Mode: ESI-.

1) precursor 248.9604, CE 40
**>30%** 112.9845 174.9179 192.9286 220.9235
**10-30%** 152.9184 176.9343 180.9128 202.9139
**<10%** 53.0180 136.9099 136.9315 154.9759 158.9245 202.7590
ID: Likely inorganic or metal-containing ion. The spectrum may be mixed. RT = 3.6 min

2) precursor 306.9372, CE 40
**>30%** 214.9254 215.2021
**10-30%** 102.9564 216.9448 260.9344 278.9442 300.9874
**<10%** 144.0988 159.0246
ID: Likely inorganic or metal-containing ion. A better scan would help confirm this. The spectrum may be mixed. RT = 3.6 min

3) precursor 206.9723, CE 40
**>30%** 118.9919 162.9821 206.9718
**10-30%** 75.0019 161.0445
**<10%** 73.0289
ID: Precursor loses CO2 to 162.9821. The spectrum may be mixed. RT = 3.7 min

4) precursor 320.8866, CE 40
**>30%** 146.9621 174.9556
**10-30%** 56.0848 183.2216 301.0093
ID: Likely inorganic or metal-containing ion. A better scan would help confirm this. RT = 3.7 min

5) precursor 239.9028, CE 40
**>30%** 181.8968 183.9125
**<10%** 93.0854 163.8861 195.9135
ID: Best ion formula, uncertain: C6HCl3NO3-. RT = 3.7 min.
Candidates for C6H2Cl3NO3 [M-H]-, with the chance of each: 3,5,6-trichloro-4-oxo-1H-pyridine-2-carboxylic acid, O=C(O)c1[nH]c(Cl)c(Cl)c(=O)c1Cl, p=18%; 3,4,5-trichloro-6-oxo-1H-pyridine-2-carboxylic acid, O=C(O)c1[nH]c(=O)c(Cl)c(Cl)c1Cl, p=6%; not listed, p=76%
Peak formulas, by exact mass: m/z 183.9125 C4HCl3NO- loss of C2O2

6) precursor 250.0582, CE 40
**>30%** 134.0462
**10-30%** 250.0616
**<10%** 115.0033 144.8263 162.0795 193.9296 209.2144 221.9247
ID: Best ion formula, uncertain: C9H8N5O4-. A better scan would help confirm this. RT = 3.7 min.
Peak formulas, by exact mass: m/z 134.0462 C5H4N5-; m/z 115.0033 C4H3O4-

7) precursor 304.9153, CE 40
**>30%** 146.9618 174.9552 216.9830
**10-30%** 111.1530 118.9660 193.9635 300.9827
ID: Likely inorganic or metal-containing ion. The spectrum may be mixed. RT = 3.7 min

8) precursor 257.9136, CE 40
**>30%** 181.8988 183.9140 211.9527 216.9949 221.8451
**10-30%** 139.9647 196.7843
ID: Likely inorganic or metal-containing ion. The spectrum may be mixed. RT = 3.7 min

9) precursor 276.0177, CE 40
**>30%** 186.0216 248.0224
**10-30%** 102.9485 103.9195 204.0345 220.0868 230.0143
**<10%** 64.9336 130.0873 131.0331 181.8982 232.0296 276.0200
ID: Ranked ion formulas (unconfirmed): C9H10NO7S-, score 0.36. RT = 3.7 min

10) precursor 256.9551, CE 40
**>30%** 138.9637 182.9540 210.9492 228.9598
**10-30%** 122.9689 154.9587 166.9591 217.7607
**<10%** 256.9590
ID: Likely inorganic or metal-containing ion. RT = 3.7 min

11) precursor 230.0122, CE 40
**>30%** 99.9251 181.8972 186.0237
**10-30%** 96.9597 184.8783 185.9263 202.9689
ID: Likely inorganic or metal-containing ion. The spectrum may be mixed. RT = 3.7 min

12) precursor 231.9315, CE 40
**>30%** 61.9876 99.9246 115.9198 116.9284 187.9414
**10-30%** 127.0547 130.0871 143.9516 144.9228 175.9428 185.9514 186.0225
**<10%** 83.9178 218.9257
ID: Likely inorganic or metal-containing ion. RT = 3.7 min

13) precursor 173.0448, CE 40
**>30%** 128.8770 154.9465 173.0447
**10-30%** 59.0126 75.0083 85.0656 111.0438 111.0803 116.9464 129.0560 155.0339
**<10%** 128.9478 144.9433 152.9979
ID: Best ion formula, uncertain: C7H9O5-. Some main peaks are unassigned, so the spectrum may be mixed. The spectrum may be mixed. RT = 3.7 min

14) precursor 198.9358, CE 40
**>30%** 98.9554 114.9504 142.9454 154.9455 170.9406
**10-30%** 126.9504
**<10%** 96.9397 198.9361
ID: Likely inorganic or metal-containing ion. RT = 3.7 min

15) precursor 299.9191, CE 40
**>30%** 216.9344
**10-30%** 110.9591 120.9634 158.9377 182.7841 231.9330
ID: Likely inorganic or metal-containing ion. The spectrum may be mixed. RT = 3.7 min

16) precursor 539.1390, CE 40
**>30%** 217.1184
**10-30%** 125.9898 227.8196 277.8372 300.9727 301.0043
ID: Composition C18H32ClO16-; not identified further. Another ion of the same compound would help confirm this. Some main peaks are unassigned, so the spectrum may be mixed. RT = 3.7 min

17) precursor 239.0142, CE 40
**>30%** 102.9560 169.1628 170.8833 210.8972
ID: Likely inorganic or metal-containing ion. The spectrum may be mixed. RT = 3.7 min

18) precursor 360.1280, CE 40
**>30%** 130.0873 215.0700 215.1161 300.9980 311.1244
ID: Composition C13H23NNaO9-; not identified further. Another ion of the same compound would help confirm this. RT = 3.7 min

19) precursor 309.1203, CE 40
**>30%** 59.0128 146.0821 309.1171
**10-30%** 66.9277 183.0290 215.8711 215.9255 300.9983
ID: Best ion formula, uncertain: C12H21O9-. A better scan would help confirm this. RT = 3.7 min

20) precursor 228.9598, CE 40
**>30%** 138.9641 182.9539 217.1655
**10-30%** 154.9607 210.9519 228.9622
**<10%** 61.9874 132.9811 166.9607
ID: Likely inorganic or metal-containing ion. RT = 3.7 min

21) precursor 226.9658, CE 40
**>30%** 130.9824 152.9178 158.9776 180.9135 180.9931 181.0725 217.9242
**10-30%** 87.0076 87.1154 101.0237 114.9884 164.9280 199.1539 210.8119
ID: Likely inorganic or metal-containing ion. The spectrum may be mixed. RT = 3.7 min

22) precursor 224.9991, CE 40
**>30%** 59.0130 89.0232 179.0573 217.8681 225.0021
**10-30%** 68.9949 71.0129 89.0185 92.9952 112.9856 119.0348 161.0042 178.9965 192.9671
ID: No confident match or formula. The spectrum may be mixed. RT = 3.7 min

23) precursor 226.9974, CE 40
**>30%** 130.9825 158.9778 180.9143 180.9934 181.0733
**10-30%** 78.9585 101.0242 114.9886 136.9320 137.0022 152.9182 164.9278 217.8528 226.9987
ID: Likely inorganic or metal-containing ion. The spectrum may be mixed. RT = 3.7 min

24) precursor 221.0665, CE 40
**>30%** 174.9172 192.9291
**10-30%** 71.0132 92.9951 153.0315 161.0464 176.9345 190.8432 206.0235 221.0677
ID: Best ion formula, uncertain: C8H13O7-. Another ion of the same compound would help confirm this. Some main peaks are unassigned, so the spectrum may be mixed. The spectrum may be mixed. RT = 3.7 min

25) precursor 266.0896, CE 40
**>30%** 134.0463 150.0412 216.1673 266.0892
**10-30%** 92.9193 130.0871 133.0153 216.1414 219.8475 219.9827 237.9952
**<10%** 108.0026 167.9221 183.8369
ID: Likely formula C10H13N5O4 ([M-H]-, ion C10H12N5O4-). RT = 3.8 min

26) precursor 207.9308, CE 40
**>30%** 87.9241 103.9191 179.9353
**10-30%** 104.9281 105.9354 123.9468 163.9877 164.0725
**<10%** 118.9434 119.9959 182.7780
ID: Likely inorganic or metal-containing ion. RT = 3.8 min

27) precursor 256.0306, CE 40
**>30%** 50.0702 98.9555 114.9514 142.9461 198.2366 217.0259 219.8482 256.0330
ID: Likely inorganic or metal-containing ion. The spectrum may be mixed. RT = 3.8 min

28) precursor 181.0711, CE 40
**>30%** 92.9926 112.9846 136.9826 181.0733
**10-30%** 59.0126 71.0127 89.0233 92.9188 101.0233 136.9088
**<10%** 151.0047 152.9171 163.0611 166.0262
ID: Composition C6H13O6-; not identified further. A better scan would help confirm this. Some main peaks are unassigned, so the spectrum may be mixed. The spectrum may be mixed. RT = 3.8 min

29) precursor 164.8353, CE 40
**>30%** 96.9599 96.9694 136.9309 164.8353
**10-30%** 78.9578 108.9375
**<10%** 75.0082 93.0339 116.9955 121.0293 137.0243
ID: Likely inorganic or metal-containing ion. The spectrum may be mixed. RT = 3.8 min

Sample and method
Organism: Triticum aestivum
MS platform: Thermo Q Exactive HF-X Orbitrap
Material: grain
Strain: Zhoumai 22
Extract: 80% methanol
Method: negative polarity, C18
This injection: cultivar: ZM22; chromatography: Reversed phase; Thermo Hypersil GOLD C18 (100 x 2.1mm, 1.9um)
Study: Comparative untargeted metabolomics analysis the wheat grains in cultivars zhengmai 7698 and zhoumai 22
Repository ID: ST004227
